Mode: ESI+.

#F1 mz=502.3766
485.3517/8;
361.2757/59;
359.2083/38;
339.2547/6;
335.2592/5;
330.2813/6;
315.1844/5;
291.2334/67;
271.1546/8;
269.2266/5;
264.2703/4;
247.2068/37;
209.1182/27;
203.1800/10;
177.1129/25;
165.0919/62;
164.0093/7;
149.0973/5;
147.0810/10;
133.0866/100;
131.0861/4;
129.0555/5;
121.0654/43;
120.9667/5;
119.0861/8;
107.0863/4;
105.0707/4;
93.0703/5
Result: Tentatively CCCCCCCCCc1ccc(OCCOCCOCCOCCOCCOCCO)cc1 or a related isomer (C27H48O7, [M+NH4]+). RT = 6.8 min.
Chance of each structure for C27H48O7 [M+NH4]+: CCCCCCCCCc1ccc(OCCOCCOCCOCCOCCOCCO)cc1: 0.21; CCCCCCC(C)(C)c1ccc(OCCOCCOCCOCCOCCOCCO)cc1: 0.09; other: 0.70

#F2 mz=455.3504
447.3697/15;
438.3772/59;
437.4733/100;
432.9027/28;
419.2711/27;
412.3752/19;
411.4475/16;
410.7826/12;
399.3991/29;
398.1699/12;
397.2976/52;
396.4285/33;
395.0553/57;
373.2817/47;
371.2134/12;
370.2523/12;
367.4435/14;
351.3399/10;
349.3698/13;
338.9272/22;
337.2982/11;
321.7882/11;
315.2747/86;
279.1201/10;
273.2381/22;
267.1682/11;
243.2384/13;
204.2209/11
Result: Best ion formula, uncertain: C25H47N2O5+. A better scan would help confirm this. Some main peaks are unassigned, so the spectrum may be mixed. RT = 7.2 min

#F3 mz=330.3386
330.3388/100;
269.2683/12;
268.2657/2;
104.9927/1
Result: Best ion formula, uncertain: C20H44NO2+. A better scan would help confirm this. RT = 7.1 min

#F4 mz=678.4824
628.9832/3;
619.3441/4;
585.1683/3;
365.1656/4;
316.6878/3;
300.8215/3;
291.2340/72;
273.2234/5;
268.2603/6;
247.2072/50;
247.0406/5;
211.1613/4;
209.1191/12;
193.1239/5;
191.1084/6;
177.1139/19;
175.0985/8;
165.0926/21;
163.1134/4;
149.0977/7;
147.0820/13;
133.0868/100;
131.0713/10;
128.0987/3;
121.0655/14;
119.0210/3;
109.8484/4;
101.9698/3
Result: Tentatively CCCCCCCCCc1ccc(OCCOCCOCCOCCOCCOCCOCCOCCOCCOCCO)cc1 or a related isomer (C35H64O11, [M+NH4]+). RT = 6.8 min.
Chance of each structure for C35H64O11 [M+NH4]+: CCCCCCCCCc1ccc(OCCOCCOCCOCCOCCOCCOCCOCCOCCOCCO)cc1: 0.34; CC(C)CC(C)CC(C)c1ccc(OCCOCCOCCOCCOCCOCCOCCOCCOCCOCCO)cc1: 0.06; CCC(C)CCC(CC)c1ccc(OCCOCCOCCOCCOCCOCCOCCOCCOCCOCCO)cc1: 0.06; CCCCCCC(C)(C)c1ccc(OCCOCCOCCOCCOCCOCCOCCOCCOCCOCCO)cc1: 0.04; CC(C)CCCCCCc1ccc(OCCOCCOCCOCCOCCOCCOCCOCCOCCOCCO)cc1: 0.03; other: 0.47

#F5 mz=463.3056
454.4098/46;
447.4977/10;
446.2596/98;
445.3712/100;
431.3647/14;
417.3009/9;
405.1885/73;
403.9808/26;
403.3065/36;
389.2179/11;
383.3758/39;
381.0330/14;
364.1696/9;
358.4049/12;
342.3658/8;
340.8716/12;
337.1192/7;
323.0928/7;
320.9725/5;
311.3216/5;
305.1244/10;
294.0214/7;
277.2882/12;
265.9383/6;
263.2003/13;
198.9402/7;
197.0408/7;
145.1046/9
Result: Composition C25H44NaO6+; not identified further. Another ion of the same compound would help confirm this. Some main peaks are unassigned, so the spectrum may be mixed. RT = 7.1 min

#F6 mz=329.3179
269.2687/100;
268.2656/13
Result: Composition C19H41N2O2+; not identified further. A better scan would help confirm this. RT = 6.9 min

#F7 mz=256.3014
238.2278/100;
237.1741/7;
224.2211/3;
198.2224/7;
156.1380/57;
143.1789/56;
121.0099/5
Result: Best ion formula, uncertain: C17H38N+. A better scan would help confirm this. Some main peaks are unassigned, so the spectrum may be mixed. RT = 7.0 min

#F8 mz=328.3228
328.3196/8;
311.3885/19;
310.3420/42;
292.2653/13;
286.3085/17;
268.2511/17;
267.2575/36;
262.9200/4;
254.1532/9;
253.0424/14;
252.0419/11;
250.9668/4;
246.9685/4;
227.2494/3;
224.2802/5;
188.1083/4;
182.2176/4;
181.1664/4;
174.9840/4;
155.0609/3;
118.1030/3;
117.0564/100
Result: Best ion formula, uncertain: C20H42NO2+. RT = 7.2 min

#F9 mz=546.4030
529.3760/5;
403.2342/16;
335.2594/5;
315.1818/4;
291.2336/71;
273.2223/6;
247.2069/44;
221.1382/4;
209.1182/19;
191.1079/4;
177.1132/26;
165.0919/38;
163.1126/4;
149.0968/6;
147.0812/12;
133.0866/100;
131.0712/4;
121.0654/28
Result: Fragment formulas: 291.2336 C19H31O2+, 247.2069 C17H27O+. Tentatively CCCCCCCCCc1ccc(OCCOCCOCCOCCOCCOCCOCCO)cc1 or a related isomer (C29H52O8, [M+NH4]+). RT = 6.9 min.
Chance of each structure for C29H52O8 [M+NH4]+: CCCCCCCCCc1ccc(OCCOCCOCCOCCOCCOCCOCCO)cc1: 0.21; CCCCCCC(C)(C)c1ccc(OCCOCCOCCOCCOCCOCCOCCO)cc1: 0.17; other: 0.62

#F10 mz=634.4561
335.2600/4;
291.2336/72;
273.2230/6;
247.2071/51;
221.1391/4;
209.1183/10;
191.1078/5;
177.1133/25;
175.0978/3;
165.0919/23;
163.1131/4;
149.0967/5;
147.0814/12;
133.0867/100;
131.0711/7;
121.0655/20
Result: [M+NH4]+ of C33H60O10; best candidate, uncertain: Nonoxynol-9, CCCCCCCCCc1ccc(OCCOCCOCCOCCOCCOCCOCCOCCOCCO)cc1. RT = 6.7 min.
Chance of each structure for C33H60O10 [M+NH4]+: Nonoxynol-9, CCCCCCCCCc1ccc(OCCOCCOCCOCCOCCOCCOCCOCCOCCO)cc1: 0.52; CCC(C)CCC(CC)c1ccc(OCCOCCOCCOCCOCCOCCOCCOCCOCCO)cc1: 0.07; CCC(C)CC(C)(CC)c1ccc(OCCOCCOCCOCCOCCOCCOCCOCCOCCO)cc1: 0.06; CCCCCCC(C)(C)c1ccc(OCCOCCOCCOCCOCCOCCOCCOCCOCCO)cc1: 0.05; other: 0.30

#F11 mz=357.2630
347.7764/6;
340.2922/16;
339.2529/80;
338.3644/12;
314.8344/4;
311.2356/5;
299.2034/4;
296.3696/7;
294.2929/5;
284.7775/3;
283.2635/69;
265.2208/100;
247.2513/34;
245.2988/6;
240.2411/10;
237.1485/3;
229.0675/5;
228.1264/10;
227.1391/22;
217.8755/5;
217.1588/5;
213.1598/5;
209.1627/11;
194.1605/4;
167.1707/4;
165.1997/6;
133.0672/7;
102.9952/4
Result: Losses from the precursor: H2O to 339.2529, C2H2O3 to 283.2635. Composition C18H38NaO5+; not identified further. Another ion of the same compound would help confirm this. Some main peaks are unassigned, so the spectrum may be mixed. RT = 6.5 min

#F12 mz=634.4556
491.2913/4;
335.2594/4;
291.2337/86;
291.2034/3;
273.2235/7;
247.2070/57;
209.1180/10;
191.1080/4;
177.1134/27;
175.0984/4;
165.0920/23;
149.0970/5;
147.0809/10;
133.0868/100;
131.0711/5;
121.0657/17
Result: Main product ions: 291.2337 C19H31O2+, 247.2070 C17H27O+, 177.1134 C8H17O4+, 165.0920 C10H13O2+, 133.0868 C6H13O3+, 121.0657 C8H9O+. [M+NH4]+ of C33H60O10; best candidate, uncertain: Nonoxynol-9, CCCCCCCCCc1ccc(OCCOCCOCCOCCOCCOCCOCCOCCOCCO)cc1. RT = 7.0 min.
Chance of each structure for C33H60O10 [M+NH4]+: Nonoxynol-9, CCCCCCCCCc1ccc(OCCOCCOCCOCCOCCOCCOCCOCCOCCO)cc1: 0.52; CCC(C)CCC(CC)c1ccc(OCCOCCOCCOCCOCCOCCOCCOCCOCCO)cc1: 0.07; CCC(C)CC(C)(CC)c1ccc(OCCOCCOCCOCCOCCOCCOCCOCCOCCO)cc1: 0.06; CCCCCCC(C)(C)c1ccc(OCCOCCOCCOCCOCCOCCOCCOCCOCCO)cc1: 0.05; other: 0.30

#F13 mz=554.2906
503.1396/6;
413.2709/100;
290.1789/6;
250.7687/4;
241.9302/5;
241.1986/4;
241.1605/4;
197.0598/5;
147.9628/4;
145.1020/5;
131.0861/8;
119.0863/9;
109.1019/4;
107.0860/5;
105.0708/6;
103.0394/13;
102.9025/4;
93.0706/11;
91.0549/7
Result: Losses from the precursor: C2H8NO4P to 413.2709. Fragments with one fitting formula: 131.0861 C10H11+, 119.0863 C9H11+, 103.0394 C4H7O3+, 93.0706 C7H9+, 91.0549 C7H7+. RT = 6.9 min

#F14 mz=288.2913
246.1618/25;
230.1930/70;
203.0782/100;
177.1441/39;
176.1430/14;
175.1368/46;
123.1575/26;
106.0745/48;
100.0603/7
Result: Best ion formula, uncertain: C17H38NO2+. Some main peaks are unassigned, so the spectrum may be mixed. RT = 7.2 min

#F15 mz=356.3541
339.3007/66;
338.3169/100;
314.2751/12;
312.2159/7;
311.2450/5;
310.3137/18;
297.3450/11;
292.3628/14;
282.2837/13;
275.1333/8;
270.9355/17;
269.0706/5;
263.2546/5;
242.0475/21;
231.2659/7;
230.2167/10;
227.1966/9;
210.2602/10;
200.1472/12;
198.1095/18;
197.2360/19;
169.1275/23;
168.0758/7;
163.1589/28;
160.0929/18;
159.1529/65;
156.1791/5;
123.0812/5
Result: Best ion formula, uncertain: C22H46NO2+. Some main peaks are unassigned, so the spectrum may be mixed. RT = 7.2 min

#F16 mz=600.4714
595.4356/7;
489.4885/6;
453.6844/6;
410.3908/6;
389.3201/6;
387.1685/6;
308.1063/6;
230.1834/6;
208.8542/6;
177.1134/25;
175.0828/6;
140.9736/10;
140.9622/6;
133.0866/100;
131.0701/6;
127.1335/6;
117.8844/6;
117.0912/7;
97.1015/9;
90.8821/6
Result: Fragments: 177.1134 C8H17O4+, 133.0866 C6H13O3+, 131.0701 C6H11O3+, 117.0912 C6H13O2+, 97.1015 C7H13+. Likely Polidocanol, CCCCCCCCCCCCOCCOCCOCCOCCOCCOCCOCCOCCOCCO or a close isomer (C30H62O10, [M+NH4]+). RT = 7.3 min.
Chance of each structure for C30H62O10 [M+NH4]+: Polidocanol, CCCCCCCCCCCCOCCOCCOCCOCCOCCOCCOCCOCCOCCO: 0.71; other: 0.29

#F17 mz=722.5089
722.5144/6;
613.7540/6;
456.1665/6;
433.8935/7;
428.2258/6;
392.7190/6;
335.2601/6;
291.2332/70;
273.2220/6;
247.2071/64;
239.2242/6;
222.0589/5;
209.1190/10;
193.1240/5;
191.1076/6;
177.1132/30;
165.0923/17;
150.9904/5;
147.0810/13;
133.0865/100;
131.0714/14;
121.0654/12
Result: Tentatively CCCCCCCCCc1ccc(OCCOCCOCCOCCOCCOCCOCCOCCOCCOCCOCCO)cc1 or a related isomer (C37H68O12, [M+NH4]+). RT = 7.1 min.
Chance of each structure for C37H68O12 [M+NH4]+: CCCCCCCCCc1ccc(OCCOCCOCCOCCOCCOCCOCCOCCOCCOCCOCCO)cc1: 0.39; CCCCCCC(C)(C)c1ccc(OCCOCCOCCOCCOCCOCCOCCOCCOCCOCCOCCO)cc1: 0.05; CCC(C)CCC(CC)c1ccc(OCCOCCOCCOCCOCCOCCOCCOCCOCCOCCOCCO)cc1: 0.05; CCCCCC(C)(CC)c1ccc(OCCOCCOCCOCCOCCOCCOCCOCCOCCOCCOCCO)cc1: 0.04; other: 0.47

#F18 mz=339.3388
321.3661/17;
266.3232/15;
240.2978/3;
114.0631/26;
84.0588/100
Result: Composition C21H43N2O+; not identified further. A better scan would help confirm this. Some main peaks are unassigned, so the spectrum may be mixed. RT = 6.8 min

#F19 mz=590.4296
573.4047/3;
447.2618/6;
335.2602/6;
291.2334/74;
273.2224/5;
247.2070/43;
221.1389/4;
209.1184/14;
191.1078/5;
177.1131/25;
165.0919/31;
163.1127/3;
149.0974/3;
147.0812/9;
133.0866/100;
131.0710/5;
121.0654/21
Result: Tentatively CCCCCCCCCc1ccc(OCCOCCOCCOCCOCCOCCOCCOCCO)cc1 or a related isomer (C31H56O9, [M+NH4]+). RT = 6.7 min.
Chance of each structure for C31H56O9 [M+NH4]+: CCCCCCCCCc1ccc(OCCOCCOCCOCCOCCOCCOCCOCCO)cc1: 0.32; CCCCCCC(C)(C)c1ccc(OCCOCCOCCOCCOCCOCCOCCOCCO)cc1: 0.06; CCC(C)CCC(CC)c1ccc(OCCOCCOCCOCCOCCOCCOCCOCCO)cc1: 0.04; CCCCC(CCCC)c1ccc(OCCOCCOCCOCCOCCOCCOCCOCCO)cc1: 0.04; CCCCCC(C)(CC)c1ccc(OCCOCCOCCOCCOCCOCCOCCOCCO)cc1: 0.03; other: 0.51

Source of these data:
Sample origin: Homo sapiens
Instrument: LTQ Orbitrap Velos
Study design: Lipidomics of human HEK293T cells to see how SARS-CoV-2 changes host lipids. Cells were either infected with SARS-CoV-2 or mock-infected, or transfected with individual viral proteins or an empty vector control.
This injection: material: cells; treatment: viral protein NSP5 plasmid; strain: HEK293T; time: 48 h
Project: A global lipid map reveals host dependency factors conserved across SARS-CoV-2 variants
